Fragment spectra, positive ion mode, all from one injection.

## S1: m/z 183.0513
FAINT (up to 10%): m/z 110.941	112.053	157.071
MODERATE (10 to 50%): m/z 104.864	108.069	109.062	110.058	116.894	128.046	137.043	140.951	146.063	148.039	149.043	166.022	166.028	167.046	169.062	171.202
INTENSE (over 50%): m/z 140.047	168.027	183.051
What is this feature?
[M+H]+ of C6H6N4O3; best candidate, uncertain: 7-Methyluric acid, Cn1c(=O)[nH]c2[nH]c(=O)[nH]c(=O)c21. RT = 83 s CE 15.

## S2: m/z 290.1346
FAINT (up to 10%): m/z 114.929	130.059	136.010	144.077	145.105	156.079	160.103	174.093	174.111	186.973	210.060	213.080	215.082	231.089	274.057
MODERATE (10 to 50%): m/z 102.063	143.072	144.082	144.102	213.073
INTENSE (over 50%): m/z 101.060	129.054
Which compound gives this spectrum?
By mass alone: 144.082 C10H10N+. Candidate ion formulas, none certain: C11H20N3O6+ 0.36. RT = 106 s CE 15.

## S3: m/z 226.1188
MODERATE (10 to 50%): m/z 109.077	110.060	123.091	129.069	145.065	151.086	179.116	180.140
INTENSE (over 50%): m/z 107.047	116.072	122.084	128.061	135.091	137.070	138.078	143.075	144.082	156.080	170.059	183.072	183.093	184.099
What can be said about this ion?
Neutral losses: C2H5NO2 to 151.086. By mass alone: 116.072 C5H10NO2+, 109.077 C6H9N2+. RT = 107 s CE 15.

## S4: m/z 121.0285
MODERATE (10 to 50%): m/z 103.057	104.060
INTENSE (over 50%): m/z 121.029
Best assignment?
Ion formula probably C7H5O2+. May be an in-source fragment. RT = 115 s CE 15.

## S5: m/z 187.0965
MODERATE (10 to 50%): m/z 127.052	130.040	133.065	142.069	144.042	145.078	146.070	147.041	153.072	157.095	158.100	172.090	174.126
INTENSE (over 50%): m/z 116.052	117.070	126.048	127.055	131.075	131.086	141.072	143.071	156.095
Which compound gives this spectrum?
Ion formula probably C9H15O4+. May be an in-source fragment. Much of the strong signal is not assigned to this ion. RT = 134 s CE 15.

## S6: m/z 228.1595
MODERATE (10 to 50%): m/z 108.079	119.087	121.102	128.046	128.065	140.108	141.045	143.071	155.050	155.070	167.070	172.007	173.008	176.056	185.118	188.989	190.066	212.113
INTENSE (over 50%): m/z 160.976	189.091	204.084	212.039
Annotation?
Ion formula probably C12H22NO3+. Much of the strong signal is not assigned to this ion. RT = 135 s CE 15.

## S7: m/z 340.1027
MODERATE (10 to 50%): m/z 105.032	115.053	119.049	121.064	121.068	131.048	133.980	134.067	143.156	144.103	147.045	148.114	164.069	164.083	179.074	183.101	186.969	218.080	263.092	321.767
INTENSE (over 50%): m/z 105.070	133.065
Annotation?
Ion formula probably C15H18NO8+. The call may need more than this one scan. RT = 144 s CE 15.
Peak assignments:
105.032 C7H5O+
105.070 C8H9+
115.053 C9H7+
119.049 C8H7O+
121.064 C8H9O+
131.048 C9H7O+
133.065 C9H9O+
144.103 C7H14NO2+ (C8H4O6 lost)
147.045 C9H7O2+ (C6H11NO6 lost)
183.101 C10H15O3+ (C5H3NO5 lost)
218.080 C12H12NO3+ (C3H6O5 lost)
263.092 C14H15O5+ (CH3NO3 lost)

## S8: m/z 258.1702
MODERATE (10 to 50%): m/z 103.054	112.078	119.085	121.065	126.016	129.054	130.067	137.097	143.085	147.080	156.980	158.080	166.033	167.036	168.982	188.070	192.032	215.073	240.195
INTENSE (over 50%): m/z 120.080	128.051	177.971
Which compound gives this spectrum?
Ion formula probably C13H24NO4+. This ion alone may not settle the call. Much of the strong signal is not assigned to this ion. RT = 147 s CE 15.

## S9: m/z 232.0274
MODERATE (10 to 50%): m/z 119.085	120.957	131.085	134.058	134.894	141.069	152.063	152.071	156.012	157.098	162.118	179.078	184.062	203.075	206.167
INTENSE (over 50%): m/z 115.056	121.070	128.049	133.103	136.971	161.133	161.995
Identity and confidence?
Neutral losses: SO3 to 152.071. RT = 147 s CE 15.

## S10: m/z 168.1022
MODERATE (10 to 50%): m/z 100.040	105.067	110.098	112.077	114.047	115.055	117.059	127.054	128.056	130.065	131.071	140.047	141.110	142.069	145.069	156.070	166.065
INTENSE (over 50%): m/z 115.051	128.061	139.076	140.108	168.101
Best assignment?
Ion formula probably C9H14NO2+. RT = 159 s CE 15.

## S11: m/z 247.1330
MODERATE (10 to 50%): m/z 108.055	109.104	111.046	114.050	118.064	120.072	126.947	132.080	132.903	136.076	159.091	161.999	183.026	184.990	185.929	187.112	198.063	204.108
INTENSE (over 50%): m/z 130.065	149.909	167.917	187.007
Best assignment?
Ion formula C15H19O3+; adduct and structure open. This scan alone may not settle the call. Much of the strong signal is not assigned to this ion. RT = 196 s CE 15.

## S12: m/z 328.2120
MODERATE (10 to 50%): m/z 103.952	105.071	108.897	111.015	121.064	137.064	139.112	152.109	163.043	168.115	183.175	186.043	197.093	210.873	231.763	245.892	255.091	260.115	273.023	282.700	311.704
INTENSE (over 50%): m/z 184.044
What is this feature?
No annotation. RT = 206 s CE 15.

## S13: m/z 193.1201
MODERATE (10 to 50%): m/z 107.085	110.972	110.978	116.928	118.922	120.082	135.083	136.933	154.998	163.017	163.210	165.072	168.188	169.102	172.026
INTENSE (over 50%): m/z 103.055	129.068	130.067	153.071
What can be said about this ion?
Ion formula probably C7H17N2O4+. May be an in-source fragment. Much of the strong signal is not assigned to this ion. RT = 232 s CE 15.

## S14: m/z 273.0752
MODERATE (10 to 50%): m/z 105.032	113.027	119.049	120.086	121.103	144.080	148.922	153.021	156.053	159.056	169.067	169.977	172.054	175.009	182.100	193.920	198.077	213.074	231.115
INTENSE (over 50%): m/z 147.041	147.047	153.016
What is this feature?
Ion formula probably C15H13O5+. Much of the strong signal is not assigned to this ion. RT = 239 s CE 15.

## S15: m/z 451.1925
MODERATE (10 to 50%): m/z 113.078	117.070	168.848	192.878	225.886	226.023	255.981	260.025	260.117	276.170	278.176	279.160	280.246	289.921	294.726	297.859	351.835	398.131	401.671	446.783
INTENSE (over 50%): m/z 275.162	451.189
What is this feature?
Neutral losses: C6H8O6 to 275.162. By mass alone: 117.070 C9H9+. RT = 250 s CE 15.

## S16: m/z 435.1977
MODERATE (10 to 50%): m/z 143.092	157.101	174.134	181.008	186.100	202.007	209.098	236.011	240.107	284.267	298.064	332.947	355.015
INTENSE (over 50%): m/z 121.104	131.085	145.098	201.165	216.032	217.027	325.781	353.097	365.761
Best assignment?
By mass alone: 174.134 C6H16N5O+, 143.092 C5H11N4O+. RT = 251 s CE 15.

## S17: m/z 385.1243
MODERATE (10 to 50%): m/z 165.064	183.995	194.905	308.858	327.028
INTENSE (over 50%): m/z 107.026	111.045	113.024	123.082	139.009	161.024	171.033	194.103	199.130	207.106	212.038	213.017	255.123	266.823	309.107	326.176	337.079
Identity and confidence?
Ion formula probably C19H22NaO7+. This ion alone may not settle the call. Much of the strong signal is not assigned to this ion. RT = 264 s CE 15.

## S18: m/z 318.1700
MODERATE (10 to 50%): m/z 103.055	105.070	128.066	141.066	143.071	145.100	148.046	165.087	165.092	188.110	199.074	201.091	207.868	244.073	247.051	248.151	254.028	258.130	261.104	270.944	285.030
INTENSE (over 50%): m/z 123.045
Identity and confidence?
Ion formula probably C18H24NO4+. Much of the strong signal is not assigned to this ion. RT = 291 s CE 15.

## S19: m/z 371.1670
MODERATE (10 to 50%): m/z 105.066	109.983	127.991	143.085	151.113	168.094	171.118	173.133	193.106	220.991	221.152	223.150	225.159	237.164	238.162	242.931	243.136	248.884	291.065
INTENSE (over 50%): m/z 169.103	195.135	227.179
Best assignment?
Neutral losses: C6H8O6 to 195.135. By mass alone: 173.133 C13H17+, 171.118 C13H15+, 151.113 C10H15O+, 143.085 C11H11+. RT = 300 s CE 15.

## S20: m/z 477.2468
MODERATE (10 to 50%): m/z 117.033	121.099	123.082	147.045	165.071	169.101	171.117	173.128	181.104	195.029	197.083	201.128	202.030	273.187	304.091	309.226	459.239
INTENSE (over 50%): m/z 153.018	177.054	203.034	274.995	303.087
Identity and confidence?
Ion formula probably C26H37O8+. The call may need more than this one scan. RT = 304 s CE 15.
Peak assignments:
117.033 C8H5O+
123.082 C8H11O+
147.045 C9H7O2+
153.018 C7H5O4+
165.071 C13H9+
169.101 C13H13+
171.117 C13H15+
177.054 C10H9O3+
195.029 C9H7O5+
201.128 C14H17O+
203.034 C11H7O4+
273.187 C18H25O2+
303.087 C16H15O6+ (C10H22O2 lost)
459.239 C26H35O7+ (H2O lost)

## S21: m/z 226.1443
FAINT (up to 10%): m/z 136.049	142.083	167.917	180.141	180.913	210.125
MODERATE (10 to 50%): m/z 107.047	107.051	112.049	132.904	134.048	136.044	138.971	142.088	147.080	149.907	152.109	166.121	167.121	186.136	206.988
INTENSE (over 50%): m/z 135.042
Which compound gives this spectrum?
Ion formula probably C12H20NO3+. Much of the strong signal is not assigned to this ion. RT = 305 s CE 15.

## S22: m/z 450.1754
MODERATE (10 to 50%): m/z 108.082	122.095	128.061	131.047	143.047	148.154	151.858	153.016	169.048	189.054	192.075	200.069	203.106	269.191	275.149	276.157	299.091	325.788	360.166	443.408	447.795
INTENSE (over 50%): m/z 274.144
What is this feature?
Ion formula probably C22H28NO9+. This scan alone may not settle the call. RT = 307 s CE 15.

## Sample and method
Mass spectrometer: Waters SYNAPT G2-S
